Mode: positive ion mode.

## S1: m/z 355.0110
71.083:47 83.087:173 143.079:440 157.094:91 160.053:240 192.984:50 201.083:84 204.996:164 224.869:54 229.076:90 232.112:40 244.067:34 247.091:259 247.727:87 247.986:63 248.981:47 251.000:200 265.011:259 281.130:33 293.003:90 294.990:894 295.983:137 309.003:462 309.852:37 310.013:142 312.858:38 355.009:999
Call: Mass differences fit C2H4O2 to 294.990. Fragments with one fitting formula: 83.087 C6H11+. No confident formula. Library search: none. tR 36.0 min.

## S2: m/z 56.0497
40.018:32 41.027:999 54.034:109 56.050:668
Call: Best ion formula, uncertain: C3H6N+. May be an in-source fragment. Estimated probability 0.81. tR 34.9 min.

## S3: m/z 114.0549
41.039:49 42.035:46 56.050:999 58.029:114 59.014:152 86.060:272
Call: C5H8NO2+; most likely C5H7NO2 as [M+H]+. No structure assigned. Estimated probability 0.87. tR 34.6 min.
Peaks: m/z 86.060 C4H8NO+; m/z 59.014 C2H3O2+; m/z 58.029 C2H4NO+; m/z 56.050 C3H6N+; m/z 42.035 C2H4N+; m/z 41.039 C3H5+
Candidates for C5H7NO2 [M+H]+, with the chance of each: N-Methylsuccinimide, CN1C(=O)CCC1=O: 0.18; 2-ethylidene-1,3-oxazolidin-4-one, CC=C1NC(=O)CO1: 0.03; other: 0.79

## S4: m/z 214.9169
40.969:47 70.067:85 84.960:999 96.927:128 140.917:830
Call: Likely inorganic or metal-containing ion. Estimated probability 0.80. tR 35.6 min.

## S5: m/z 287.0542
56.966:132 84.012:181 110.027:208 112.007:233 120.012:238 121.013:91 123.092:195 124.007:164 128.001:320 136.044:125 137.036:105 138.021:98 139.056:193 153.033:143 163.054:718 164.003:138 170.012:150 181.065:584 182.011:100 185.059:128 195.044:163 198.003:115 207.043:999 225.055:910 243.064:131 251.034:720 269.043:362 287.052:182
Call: Mass differences fit H2O to 269.043, 2 H2O to 251.034, CO2 to 243.064. Fragments with one fitting formula: 123.092 C7H11N2+. Formula candidates: C7H15N2O8S+ 0.09. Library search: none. tR 35.0 min.

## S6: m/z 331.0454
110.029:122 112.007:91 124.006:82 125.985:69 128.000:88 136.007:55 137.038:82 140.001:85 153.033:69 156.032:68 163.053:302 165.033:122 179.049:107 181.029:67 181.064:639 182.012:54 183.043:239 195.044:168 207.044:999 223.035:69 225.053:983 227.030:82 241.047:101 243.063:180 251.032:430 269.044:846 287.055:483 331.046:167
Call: Likely calcium adduct ion: CaC10H15N2O8+. Estimated probability 0.79. tR 34.7 min.

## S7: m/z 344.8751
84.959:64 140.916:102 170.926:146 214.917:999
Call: Likely inorganic or metal-containing ion. Estimated probability 0.80. tR 35.2 min.

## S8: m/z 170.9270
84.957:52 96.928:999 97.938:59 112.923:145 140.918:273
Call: Likely inorganic or metal-containing ion. Estimated probability 0.80. tR 35.3 min.

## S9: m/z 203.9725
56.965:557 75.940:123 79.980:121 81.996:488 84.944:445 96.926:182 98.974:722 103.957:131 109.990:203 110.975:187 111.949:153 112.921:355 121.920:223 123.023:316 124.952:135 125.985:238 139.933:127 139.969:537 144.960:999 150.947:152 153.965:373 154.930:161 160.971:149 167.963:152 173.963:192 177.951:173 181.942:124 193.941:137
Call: Likely inorganic or metal-containing ion. Estimated probability 0.80. tR 35.2 min.

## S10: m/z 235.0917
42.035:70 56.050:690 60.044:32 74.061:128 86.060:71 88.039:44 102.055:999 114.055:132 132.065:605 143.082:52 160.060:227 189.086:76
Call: [M+H]+ of C8H14N2O6; a weak lead is Ethylenediaminetriacetic acid, O=C(O)CNCCN(CC(=O)O)CC(=O)O or something close to it. Estimated probability 0.51. tR 35.0 min.
Peaks: m/z 189.086 C7H13N2O4+; m/z 160.060 C6H10NO4+; m/z 143.082 C6H11N2O2+; m/z 132.065 C5H10NO3+; m/z 114.055 C5H8NO2+; m/z 102.055 C4H8NO2+; m/z 88.039 C3H6NO2+; m/z 86.060 C4H8NO+; m/z 74.061 C3H8NO+; m/z 56.050 C3H6N+; m/z 42.035 C2H4N+
Candidates for C8H14N2O6 [M+H]+, with the chance of each: Ethylenediaminetriacetic acid, O=C(O)CNCCN(CC(=O)O)CC(=O)O: 0.41; other: 0.59

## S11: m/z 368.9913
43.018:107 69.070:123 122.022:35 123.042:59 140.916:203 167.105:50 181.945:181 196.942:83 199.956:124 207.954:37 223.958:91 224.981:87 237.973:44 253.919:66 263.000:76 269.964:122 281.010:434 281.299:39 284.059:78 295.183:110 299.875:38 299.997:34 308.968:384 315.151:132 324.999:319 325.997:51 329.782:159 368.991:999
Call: Fragments with one fitting formula: 69.070 C5H9+, 43.018 C2H3O+. No confident formula. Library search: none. tR 35.3 min.

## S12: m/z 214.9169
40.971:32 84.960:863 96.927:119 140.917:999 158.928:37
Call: Likely inorganic or metal-containing ion. Estimated probability 0.80. tR 35.1 min.

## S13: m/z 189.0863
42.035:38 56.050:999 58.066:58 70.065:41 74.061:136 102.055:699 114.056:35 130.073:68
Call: C7H13N2O4+; most likely C7H12N2O4 as [M+H]+. No structure assigned. Estimated probability 0.82. tR 34.6 min.
Peaks: m/z 102.055 C4H8NO2+; m/z 74.061 C3H8NO+; m/z 70.065 C4H8N+; m/z 58.066 C3H8N+; m/z 56.050 C3H6N+
Candidates for C7H12N2O4 [M+H]+, with the chance of each: 2-[3-(carboxymethyl)imidazolidin-1-yl]acetic acid, O=C(O)CN1CCN(CC(=O)O)C1: 0.14; other: 0.86

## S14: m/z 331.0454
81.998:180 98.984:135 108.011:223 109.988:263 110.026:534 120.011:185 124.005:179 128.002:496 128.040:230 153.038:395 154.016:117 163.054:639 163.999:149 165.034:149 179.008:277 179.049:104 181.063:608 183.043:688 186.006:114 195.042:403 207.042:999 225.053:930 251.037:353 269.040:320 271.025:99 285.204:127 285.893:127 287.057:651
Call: Likely calcium adduct ion: CaC10H15N2O8+. Estimated probability 0.79. tR 35.4 min.

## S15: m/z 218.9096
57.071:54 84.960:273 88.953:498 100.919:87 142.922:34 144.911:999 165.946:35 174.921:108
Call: Likely inorganic or metal-containing ion. Estimated probability 0.80. tR 35.3 min.

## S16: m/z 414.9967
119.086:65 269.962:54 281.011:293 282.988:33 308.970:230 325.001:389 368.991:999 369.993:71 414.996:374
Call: Mass differences fit CH2O2 to 368.991. Fragments with one fitting formula: 119.086 C9H11+. Formula candidates: C15H12ClN2O8S+ 0.10. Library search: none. tR 35.0 min.

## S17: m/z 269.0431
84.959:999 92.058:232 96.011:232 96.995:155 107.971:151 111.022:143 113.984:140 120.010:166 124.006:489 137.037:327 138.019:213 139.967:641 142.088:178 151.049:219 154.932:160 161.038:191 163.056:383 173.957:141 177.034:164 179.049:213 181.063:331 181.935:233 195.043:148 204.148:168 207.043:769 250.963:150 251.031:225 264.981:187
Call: Mass differences fit C2H2O3 to 195.043. No confident formula. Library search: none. tR 35.1 min.

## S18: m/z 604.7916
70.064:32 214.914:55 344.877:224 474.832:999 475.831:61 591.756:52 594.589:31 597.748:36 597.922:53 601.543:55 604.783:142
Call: Likely inorganic or metal-containing ion. This scan alone may not settle the call. Estimated probability 0.70. tR 35.3 min.

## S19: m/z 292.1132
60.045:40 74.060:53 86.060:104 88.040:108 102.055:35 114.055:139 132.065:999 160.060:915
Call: [M+H]+ of C10H17N3O7; best candidate, uncertain: NC(=O)CN(CCN(CC(=O)O)CC(=O)O)CC(=O)O. Estimated probability 0.51. tR 34.9 min.
Peaks: m/z 160.060 C6H10NO4+; m/z 132.065 C5H10NO3+; m/z 114.055 C5H8NO2+; m/z 88.040 C3H6NO2+; m/z 86.060 C4H8NO+; m/z 74.060 C3H8NO+
Candidates for C10H17N3O7 [M+H]+, with the chance of each: NC(=O)CN(CCN(CC(=O)O)CC(=O)O)CC(=O)O: 0.51; other: 0.49

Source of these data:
Species: Homo sapiens
Mass spectrometer: 6545 Q-TOF LC/MS
Dataset: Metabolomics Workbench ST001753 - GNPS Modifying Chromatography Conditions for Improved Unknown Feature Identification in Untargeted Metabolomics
Keywords: GNPS
Repository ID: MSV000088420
